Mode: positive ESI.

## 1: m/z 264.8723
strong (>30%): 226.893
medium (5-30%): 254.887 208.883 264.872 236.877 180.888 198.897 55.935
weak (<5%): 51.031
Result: Reads as inorganic or metal-containing ion. Confidence 0.80. It comes off at 521 s.

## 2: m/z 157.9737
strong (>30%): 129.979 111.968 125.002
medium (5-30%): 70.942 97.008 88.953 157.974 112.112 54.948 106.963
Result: Losses from the precursor: CO to 129.979, CH2O2 to 111.968. It comes off at 522 s.

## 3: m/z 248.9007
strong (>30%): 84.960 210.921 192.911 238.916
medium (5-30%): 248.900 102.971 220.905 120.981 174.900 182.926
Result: Reads as inorganic or metal-containing ion. Confidence 0.80. It comes off at 536 s.

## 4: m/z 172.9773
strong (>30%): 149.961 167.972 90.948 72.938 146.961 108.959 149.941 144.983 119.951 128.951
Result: Reads as inorganic or metal-containing ion. Confidence 0.80. It comes off at 525 s.

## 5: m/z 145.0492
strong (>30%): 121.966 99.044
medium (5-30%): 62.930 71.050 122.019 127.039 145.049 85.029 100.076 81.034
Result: Composition C6H9O4+; not identified further. Much of the strong signal is not assigned to this ion. It comes off at 529 s.

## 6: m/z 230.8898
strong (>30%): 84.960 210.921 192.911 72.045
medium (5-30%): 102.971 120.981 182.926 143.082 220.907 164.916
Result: Reads as inorganic or metal-containing ion. Confidence 0.80. It comes off at 531 s.

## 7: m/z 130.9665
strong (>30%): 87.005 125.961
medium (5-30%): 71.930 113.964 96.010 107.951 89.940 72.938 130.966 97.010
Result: Probably not a sample metabolite as such: iron adduct ion, FeC2H5NO2+. Confidence 0.97. It comes off at 538 s.

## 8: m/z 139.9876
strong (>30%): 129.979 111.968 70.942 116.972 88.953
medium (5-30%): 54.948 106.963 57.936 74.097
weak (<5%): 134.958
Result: Reads as inorganic or metal-containing ion. Confidence 0.80. It comes off at 521 s.

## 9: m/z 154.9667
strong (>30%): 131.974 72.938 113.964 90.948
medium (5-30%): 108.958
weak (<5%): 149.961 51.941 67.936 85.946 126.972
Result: Reads as inorganic or metal-containing ion. Confidence 0.80. It comes off at 521 s.

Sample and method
Species: Solanum tuberosum
Acquired on: Orbitrap
Extract: methanol with 1% acetic acid
Material: tuber skin (periderm)
Keywords: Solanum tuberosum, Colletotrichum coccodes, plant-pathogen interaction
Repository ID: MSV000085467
